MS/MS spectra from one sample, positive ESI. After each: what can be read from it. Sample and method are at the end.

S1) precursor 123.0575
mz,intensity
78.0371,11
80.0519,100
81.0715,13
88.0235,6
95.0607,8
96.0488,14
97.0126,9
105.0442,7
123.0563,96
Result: Mass differences fit HNCO to 80.0519, CH3NO to 78.0371. By mass alone: 95.0607 C5H7N2+. RT 121 s.

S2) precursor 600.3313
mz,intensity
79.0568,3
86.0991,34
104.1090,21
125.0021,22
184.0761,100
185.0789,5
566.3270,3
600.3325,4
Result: Ion C30H51NO9P+, likely [M+H]+ of C30H50NO9P; structure open. Class: Glycerophospholipids. Estimated probability 0.72. RT 163 s.

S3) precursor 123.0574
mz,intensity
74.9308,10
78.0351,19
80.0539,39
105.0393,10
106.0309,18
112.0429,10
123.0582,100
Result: Mass differences fit NH3 to 106.0309, CH3NO to 78.0351. RT 133 s.

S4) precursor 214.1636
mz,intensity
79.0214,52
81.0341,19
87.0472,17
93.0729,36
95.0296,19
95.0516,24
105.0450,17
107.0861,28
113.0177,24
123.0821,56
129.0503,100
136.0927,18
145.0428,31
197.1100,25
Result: Not annotated. RT 146 s.

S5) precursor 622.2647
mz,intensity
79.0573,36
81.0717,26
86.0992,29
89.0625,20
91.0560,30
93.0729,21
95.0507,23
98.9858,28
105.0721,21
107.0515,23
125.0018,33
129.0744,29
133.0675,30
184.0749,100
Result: Unassigned. RT 145 s.

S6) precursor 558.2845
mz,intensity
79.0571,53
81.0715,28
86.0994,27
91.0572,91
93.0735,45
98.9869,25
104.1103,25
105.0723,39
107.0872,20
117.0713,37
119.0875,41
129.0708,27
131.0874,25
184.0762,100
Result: By mass alone: 129.0708 C10H9+. RT 163 s.

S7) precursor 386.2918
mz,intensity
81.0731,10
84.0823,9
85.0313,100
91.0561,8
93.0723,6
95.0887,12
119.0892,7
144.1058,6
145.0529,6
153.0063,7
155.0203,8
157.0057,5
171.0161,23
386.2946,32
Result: Tentative composition C21H40NO5+. This scan alone may not settle the call. Some main peaks are unassigned, so the spectrum may be mixed. RT 161 s.

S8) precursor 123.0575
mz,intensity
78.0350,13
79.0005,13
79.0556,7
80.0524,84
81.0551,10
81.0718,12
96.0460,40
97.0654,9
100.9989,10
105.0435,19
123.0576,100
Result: Mass differences fit HCN to 96.0460, HNCO to 80.0524, CH3NO to 78.0350. By mass alone: 78.0350 C5H4N+. RT 126 s.

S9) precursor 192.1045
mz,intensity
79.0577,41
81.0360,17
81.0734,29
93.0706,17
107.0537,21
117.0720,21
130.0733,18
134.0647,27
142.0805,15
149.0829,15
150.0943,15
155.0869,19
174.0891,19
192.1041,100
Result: Mass differences fit C2H2O to 150.0943, C2H5NO2 to 117.0720. By mass alone: 93.0706 C7H9+. RT 145 s.

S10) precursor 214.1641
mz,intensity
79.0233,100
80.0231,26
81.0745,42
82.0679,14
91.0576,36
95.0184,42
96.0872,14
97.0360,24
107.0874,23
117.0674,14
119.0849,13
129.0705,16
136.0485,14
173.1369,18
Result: No confident match or formula. RT 152 s.

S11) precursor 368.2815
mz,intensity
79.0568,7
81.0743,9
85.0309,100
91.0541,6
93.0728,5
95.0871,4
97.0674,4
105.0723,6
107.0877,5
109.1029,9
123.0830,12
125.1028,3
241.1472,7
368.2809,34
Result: Ion formula C21H38NO4+; adduct and structure open. This scan alone may not settle the call. Some main peaks are unassigned, so the spectrum may be mixed. RT 160 s.

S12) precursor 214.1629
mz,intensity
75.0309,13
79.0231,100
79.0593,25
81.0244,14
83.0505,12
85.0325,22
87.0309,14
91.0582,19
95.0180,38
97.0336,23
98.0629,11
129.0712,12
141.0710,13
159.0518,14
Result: Unassigned. RT 144 s.

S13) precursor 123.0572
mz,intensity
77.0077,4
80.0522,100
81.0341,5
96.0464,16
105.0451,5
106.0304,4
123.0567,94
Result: Mass differences fit HCN to 96.0464, HNCO to 80.0522. RT 136 s.

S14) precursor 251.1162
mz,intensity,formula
79.0572,3,
81.0728,5,
94.0415,3,
95.0485,6,C6H7O+
97.0645,6,C6H9O+
110.0382,15,
119.0364,10,
136.0640,13,C7H8N2O+•
137.0479,100,C7H7NO2+•
138.0501,8,
147.0558,4,
233.0685,4,
233.1057,4,
251.1157,18,C11H15N4O3+ precursor
Result: Tentative composition C11H15N4O3+. Estimated probability 0.73. RT 138 s.
Structure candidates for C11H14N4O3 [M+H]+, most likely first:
- Aristeromycin M, CC1CC(n2cnc3c(=O)[nH]cnc32)C(O)C1O 0.09
- O=c1[nH]cnc2c1ncn2CC1CCC(CO)O1 0.07
- not listed 0.84

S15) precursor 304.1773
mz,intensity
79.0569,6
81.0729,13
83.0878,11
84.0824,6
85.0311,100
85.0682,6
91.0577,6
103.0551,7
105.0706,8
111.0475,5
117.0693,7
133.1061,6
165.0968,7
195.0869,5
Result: By mass alone: 117.0693 C9H9+, 105.0706 C8H9+, 103.0551 C8H7+. RT 142 s.

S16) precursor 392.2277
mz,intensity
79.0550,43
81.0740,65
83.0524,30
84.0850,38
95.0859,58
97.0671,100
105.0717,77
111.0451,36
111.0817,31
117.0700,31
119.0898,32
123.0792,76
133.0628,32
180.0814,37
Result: By mass alone: 117.0700 C9H9+, 111.0451 C6H7O2+, 95.0859 C7H11+, 79.0550 C6H7+. RT 154 s.

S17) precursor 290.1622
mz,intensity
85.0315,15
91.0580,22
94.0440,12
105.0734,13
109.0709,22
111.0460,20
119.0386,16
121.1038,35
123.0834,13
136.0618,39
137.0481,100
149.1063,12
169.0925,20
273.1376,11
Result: Tentative composition C13H24NO6+. This scan alone may not settle the call. Some main peaks are unassigned, so the spectrum may be mixed. RT 141 s.

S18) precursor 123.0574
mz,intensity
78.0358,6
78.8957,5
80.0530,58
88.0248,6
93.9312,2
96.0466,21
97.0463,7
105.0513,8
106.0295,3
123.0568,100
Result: Mass differences fit HCN to 96.0466, CH3NO to 78.0358. RT 112 s.

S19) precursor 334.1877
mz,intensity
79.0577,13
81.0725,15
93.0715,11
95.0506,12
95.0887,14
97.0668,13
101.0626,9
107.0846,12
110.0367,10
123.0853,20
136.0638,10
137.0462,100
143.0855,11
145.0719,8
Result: By mass alone: 143.0855 C11H11+. RT 154 s.

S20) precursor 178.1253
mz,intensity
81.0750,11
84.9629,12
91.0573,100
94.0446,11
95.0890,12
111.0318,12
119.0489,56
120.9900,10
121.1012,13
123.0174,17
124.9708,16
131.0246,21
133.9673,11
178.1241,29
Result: Not annotated. RT 132 s.

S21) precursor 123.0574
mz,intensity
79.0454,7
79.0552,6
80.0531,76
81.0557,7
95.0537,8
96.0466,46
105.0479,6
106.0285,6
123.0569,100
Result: Mass differences fit HCN to 96.0466. By mass alone: 79.0552 C6H7+. RT 118 s.

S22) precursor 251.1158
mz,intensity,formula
82.0432,7,
84.9645,9,
97.0662,11,
105.0488,9,
107.0520,7,
110.0369,10,
119.0412,10,
128.0636,6,
136.0633,50,C7H8N2O+•
137.0471,100,C7H7NO2+•
138.0531,7,
160.1122,7,
170.1243,6,
251.1153,19,C11H15N4O3+ precursor
Result: Ion C11H15N4O3+, likely [M+H]+ of C11H14N4O3; structure open. This scan alone may not settle the call. Estimated probability 0.85. RT 136 s.

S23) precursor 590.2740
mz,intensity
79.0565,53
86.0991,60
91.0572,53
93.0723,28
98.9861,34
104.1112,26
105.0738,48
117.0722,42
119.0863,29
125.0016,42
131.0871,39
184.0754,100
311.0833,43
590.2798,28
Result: By mass alone: 119.0863 C9H11+. RT 151 s.

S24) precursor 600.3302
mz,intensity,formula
86.0990,48,
98.9872,4,
104.1099,22,
125.0019,35,
184.0759,100,
185.0782,6,
554.2905,5,C28H45NO8P+ (C2H6O lost)
582.3221,4,
600.3289,6,C30H51NO9P+ precursor
Result: Ion C30H51NO9P+, likely [M+H]+ of C30H50NO9P; structure open. Class: Glycerophospholipids. Estimated probability 0.72. RT 162 s.

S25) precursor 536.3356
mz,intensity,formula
79.0564,8,
81.0730,5,
86.0988,38,
91.0578,3,
95.0885,6,
97.0663,4,
98.9863,5,
104.1098,17,
123.0820,3,
125.0022,36,
184.0757,100,
518.3272,19,C26H49NO7P+ (H2O lost)
534.3172,3,
Result: Tentative composition C26H51NO8P+. Another ion of the same compound would help confirm this. Estimated probability 0.90. RT 159 s.

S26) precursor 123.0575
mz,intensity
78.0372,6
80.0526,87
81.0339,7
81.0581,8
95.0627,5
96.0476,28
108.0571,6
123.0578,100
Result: Mass differences fit HCN to 96.0476, HNCO to 80.0526. RT 134 s.

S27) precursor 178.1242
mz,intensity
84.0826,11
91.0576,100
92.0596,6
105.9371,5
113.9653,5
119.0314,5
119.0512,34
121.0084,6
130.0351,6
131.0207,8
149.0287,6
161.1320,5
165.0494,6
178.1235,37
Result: Ion formula C11H16NO+; adduct and structure open. This scan alone may not settle the call. Some main peaks are unassigned, so the spectrum may be mixed. RT 133 s.

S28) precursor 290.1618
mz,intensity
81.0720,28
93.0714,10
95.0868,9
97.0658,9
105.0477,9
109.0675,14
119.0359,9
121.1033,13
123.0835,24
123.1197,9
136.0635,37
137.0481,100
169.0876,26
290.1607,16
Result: Tentative composition C13H24NO6+. This scan alone may not settle the call. RT 142 s.

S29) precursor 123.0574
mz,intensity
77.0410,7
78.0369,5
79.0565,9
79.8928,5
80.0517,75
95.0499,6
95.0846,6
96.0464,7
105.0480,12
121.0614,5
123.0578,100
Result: Mass differences fit H2O to 105.0480, HNCO to 80.0517. By mass alone: 95.0499 C6H7O+. RT 144 s.

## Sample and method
Species: Mus musculus
Mass spectrometer: maXis
Study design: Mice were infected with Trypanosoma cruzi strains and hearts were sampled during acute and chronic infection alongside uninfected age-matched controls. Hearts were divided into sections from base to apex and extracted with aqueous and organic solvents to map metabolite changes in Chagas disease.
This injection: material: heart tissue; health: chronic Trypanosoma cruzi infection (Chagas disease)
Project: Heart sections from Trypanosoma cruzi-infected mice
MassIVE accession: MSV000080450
